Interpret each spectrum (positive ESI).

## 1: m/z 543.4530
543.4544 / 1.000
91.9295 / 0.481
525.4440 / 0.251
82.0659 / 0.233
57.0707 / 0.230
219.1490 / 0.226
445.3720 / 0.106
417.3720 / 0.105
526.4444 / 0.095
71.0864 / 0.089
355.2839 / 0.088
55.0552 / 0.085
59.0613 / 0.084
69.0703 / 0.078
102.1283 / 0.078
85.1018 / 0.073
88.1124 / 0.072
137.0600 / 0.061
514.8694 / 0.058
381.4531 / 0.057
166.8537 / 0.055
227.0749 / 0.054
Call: Precursor loses H2O to 525.4440. Low-mass fragments fit 102.1283 C6H16N+, 88.1124 C5H14N+, 85.1018 C6H13+, 82.0659 C5H8N+, 71.0864 C5H11+, 69.0703 C5H9+, 59.0613 C2H7N2+, 57.0707 C4H9+, 55.0552 C4H7+. Elutes at 561 s.

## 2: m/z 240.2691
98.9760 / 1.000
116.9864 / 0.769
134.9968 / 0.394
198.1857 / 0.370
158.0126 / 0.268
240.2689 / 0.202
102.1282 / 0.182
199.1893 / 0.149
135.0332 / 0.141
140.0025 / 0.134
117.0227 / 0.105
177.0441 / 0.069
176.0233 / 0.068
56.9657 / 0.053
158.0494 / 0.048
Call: Composition C16H34N+; not identified further. A better scan would help confirm this. Much of the strong signal is not assigned to this ion. Elutes at 573 s.

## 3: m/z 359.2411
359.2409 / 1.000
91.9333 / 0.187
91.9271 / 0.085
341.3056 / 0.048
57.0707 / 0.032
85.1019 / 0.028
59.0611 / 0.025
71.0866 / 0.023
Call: Composition C17H36NaO6+; not identified further. Another ion of the same compound would help confirm this. Elutes at 573 s.

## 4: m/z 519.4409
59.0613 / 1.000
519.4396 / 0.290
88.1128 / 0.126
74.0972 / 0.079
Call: Best ion formula, uncertain: C28H59N2O6+. Another ion of the same compound would help confirm this. (p = 0.68). Elutes at 575 s.
Assigned peaks: 519.4396 = precursor | 88.1128 = C5H14N+ | 74.0972 = C4H12N+ | 59.0613 = C2H7N2+

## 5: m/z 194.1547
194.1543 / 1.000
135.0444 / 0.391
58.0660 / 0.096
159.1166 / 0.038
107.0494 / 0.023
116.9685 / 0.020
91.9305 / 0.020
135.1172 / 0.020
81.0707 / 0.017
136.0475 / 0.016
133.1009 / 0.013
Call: C12H20NO+; most likely C12H19NO as [M+H]+. No structure assigned. Elutes at 576 s.

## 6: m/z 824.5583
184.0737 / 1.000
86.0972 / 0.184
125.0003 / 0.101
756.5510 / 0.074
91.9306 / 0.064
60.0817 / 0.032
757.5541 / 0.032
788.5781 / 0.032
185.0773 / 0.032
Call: A weak lead: PC 36:2, C44H84NO8P, [M+K]+. Another ion of the same compound would help confirm this. (p = 0.67). Elutes at 576 s.
Assigned peaks: 86.0972 = C5H12N+

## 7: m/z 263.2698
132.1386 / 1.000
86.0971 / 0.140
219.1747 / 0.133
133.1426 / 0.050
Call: Best ion formula, uncertain: C14H35N2O2+. (p = 0.78). Elutes at 577 s.
Assigned peaks: 132.1386 = C7H18NO+ (C7H17NO lost) | 86.0971 = C5H12N+ (C9H23NO2 lost)

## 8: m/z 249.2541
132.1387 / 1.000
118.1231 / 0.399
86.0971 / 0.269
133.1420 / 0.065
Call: Low-mass fragments fit 132.1387 C7H18NO+, 118.1231 C6H16NO+. Elutes at 579 s.

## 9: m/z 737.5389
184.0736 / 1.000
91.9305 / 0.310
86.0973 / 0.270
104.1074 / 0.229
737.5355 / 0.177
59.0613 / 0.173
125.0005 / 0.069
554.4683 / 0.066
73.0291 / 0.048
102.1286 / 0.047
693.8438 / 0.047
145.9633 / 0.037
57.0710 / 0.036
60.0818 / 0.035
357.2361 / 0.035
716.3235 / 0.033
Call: Low-mass fragments fit 104.1074 C5H14NO+, 86.0973 C5H12N+, 59.0613 C2H7N2+. Elutes at 583 s.

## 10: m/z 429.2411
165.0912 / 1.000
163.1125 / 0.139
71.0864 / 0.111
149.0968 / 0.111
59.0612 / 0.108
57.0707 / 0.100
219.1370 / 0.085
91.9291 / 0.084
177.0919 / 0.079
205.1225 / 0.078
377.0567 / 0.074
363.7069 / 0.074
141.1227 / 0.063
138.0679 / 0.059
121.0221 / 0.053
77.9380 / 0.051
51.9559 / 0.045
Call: Best ion formula, uncertain: C24H38KO4+. A better scan would help confirm this. (p = 0.73). Elutes at 588 s.
Structure candidates for C24H38O4 [M+K]+, most likely first: 9'-Carboxy-alpha-chromanol, Cc1c(C)c2c(c(C)c1O)CCC(C)(CCCC(C)CCCC(C)C(=O)O)O2, p=0.28 | other, p=0.72
Assigned peaks: 205.1225 = C13H17O2+ | 177.0919 = C11H13O2+ | 165.0912 = C10H13O2+ | 163.1125 = C11H15O+ | 149.0968 = C10H13O+ | 71.0864 = C5H11+ | 57.0707 = C4H9+

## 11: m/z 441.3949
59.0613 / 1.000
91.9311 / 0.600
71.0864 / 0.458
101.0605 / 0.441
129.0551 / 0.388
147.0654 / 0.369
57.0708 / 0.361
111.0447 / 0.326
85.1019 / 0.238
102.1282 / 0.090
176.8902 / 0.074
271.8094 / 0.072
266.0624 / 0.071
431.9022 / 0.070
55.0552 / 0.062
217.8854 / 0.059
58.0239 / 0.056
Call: C27H53O4+; most likely C27H52O4 as [M+H]+. No structure assigned. Class: Fatty Acyls. (p = 0.87). Elutes at 588 s.
Structure candidates for C27H52O4 [M+H]+, most likely first: CCCCCCCCCCCCCOC(=O)CCCCC(=O)OCCCCCCCC (in silico), p=0.14 | other, p=0.86
Assigned peaks: 147.0654 = C6H11O4+ | 129.0551 = C6H9O3+ | 111.0447 = C6H7O2+ | 101.0605 = C5H9O2+ | 85.1019 = C6H13+ | 71.0864 = C5H11+ | 57.0708 = C4H9+ | 55.0552 = C4H7+

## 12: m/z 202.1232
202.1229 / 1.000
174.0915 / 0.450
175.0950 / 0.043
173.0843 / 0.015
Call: Tentatively 6-ethoxy-2,4-dimethylquinoline, CCOc1ccc2nc(C)cc(C)c2c1 (C13H15NO, [M+H]+). Class: Quinolines and derivatives. (p = 0.67). Elutes at 590 s.
Structure candidates for C13H15NO [M+H]+, most likely first: 6-ethoxy-2,4-dimethylquinoline, CCOc1ccc2nc(C)cc(C)c2c1, p=0.67 | other, p=0.33
Assigned peaks: 202.1229 = precursor | 174.0915 = C11H12NO+ (C2H4 lost)

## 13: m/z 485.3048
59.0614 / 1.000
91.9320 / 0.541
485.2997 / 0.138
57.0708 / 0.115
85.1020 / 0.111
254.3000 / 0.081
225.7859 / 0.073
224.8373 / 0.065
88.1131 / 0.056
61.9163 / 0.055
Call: Low-mass fragments fit 88.1131 C5H14N+, 85.1020 C6H13+, 59.0614 C2H7N2+, 57.0708 C4H9+. Elutes at 593 s.

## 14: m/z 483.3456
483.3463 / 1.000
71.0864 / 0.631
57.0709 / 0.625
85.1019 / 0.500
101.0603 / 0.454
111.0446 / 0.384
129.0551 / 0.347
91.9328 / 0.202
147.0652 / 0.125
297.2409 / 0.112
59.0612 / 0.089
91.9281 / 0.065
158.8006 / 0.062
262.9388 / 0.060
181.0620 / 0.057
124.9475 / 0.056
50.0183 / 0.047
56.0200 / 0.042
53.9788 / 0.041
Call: Tentatively 2-O-(8-methylnonyl) 1-O-undecyl benzene-1,2-dicarboxylate, CCCCCCCCCCCOC(=O)c1ccccc1C(=O)OCCCCCCCC(C)C or a related isomer (C29H48O4, [M+Na]+). Another ion of the same compound would help confirm this. (p = 0.51). Elutes at 594 s.
Assigned peaks: 483.3463 = precursor | 297.2409 = C16H34NaO3+ (C13H14O lost) | 181.0620 = C11H10NaO+ | 147.0652 = C6H11O4+ | 129.0551 = C6H9O3+ | 111.0446 = C6H7O2+ | 101.0603 = C5H9O2+ | 85.1019 = C6H13+ | 71.0864 = C5H11+ | 57.0709 = C4H9+

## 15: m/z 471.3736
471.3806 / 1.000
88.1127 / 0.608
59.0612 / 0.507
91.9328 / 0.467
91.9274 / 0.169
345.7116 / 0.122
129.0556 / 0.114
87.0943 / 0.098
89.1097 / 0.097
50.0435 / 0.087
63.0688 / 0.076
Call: Low-mass fragments fit 88.1127 C5H14N+, 59.0612 C2H7N2+. Elutes at 594 s.

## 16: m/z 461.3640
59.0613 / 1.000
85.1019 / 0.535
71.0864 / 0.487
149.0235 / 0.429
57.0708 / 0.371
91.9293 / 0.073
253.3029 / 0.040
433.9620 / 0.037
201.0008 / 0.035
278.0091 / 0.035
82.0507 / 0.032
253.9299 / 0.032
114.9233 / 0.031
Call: Composition C29H49O4+; not identified further. A better scan would help confirm this. (p = 0.94). Elutes at 594 s.
Assigned peaks: 149.0235 = C8H5O3+ | 85.1019 = C6H13+ | 71.0864 = C5H11+ | 57.0708 = C4H9+

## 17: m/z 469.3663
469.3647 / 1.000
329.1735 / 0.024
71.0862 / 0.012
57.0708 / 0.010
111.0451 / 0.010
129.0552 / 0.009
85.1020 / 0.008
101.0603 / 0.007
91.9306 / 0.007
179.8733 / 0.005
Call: Low-mass fragments fit 85.1020 C6H13+, 71.0862 C5H11+, 57.0708 C4H9+. Elutes at 595 s.

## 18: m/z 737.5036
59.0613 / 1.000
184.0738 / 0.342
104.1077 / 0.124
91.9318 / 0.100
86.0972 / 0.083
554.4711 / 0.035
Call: Low-mass fragments fit 104.1077 C5H14NO+, 86.0972 C5H12N+, 59.0613 C2H7N2+. Elutes at 598 s.

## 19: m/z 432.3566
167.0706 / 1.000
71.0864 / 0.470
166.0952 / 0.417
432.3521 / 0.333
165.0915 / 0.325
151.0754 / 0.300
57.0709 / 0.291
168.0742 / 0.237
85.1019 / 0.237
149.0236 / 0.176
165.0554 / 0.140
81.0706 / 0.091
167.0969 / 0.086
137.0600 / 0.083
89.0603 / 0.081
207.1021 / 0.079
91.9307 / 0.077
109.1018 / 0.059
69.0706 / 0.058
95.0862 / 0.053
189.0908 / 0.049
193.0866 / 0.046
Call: Low-mass fragments fit 109.1018 C8H13+, 95.0862 C7H11+, 89.0603 C4H9O2+, 85.1019 C6H13+, 81.0706 C6H9+, 71.0864 C5H11+, 69.0706 C5H9+, 57.0709 C4H9+. Elutes at 598 s.

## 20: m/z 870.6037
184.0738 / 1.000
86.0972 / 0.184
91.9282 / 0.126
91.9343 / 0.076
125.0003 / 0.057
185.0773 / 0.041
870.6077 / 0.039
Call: Best ion formula, uncertain: C51H85NO8P+. A better scan would help confirm this. (p = 0.85). Elutes at 604 s.
Assigned peaks: 870.6077 = precursor | 184.0738 = C5H15NO4P+ | 125.0003 = C2H6O4P+ | 86.0972 = C5H12N+

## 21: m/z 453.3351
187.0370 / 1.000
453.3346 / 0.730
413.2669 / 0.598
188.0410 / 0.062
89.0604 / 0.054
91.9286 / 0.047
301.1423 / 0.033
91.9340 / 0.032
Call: Best ion formula, uncertain: C28H46NaO3+. Another ion of the same compound would help confirm this. (p = 0.73). Elutes at 606 s.
Assigned peaks: 453.3346 = precursor | 187.0370 = C9H8NaO3+

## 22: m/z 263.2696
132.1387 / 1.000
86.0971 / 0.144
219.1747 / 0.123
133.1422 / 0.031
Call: Best ion formula, uncertain: C14H35N2O2+. (p = 0.78). Elutes at 608 s.
Assigned peaks: 132.1387 = C7H18NO+ (C7H17NO lost) | 86.0971 = C5H12N+ (C9H23NO2 lost)

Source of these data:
Species: Homo sapiens
Instrument: Q-Exactive
Preparation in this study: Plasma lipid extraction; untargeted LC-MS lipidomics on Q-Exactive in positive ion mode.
Material: plasma
Method: positive mode LC-MS, Q-Exactive
Clinical group: normal control
Title: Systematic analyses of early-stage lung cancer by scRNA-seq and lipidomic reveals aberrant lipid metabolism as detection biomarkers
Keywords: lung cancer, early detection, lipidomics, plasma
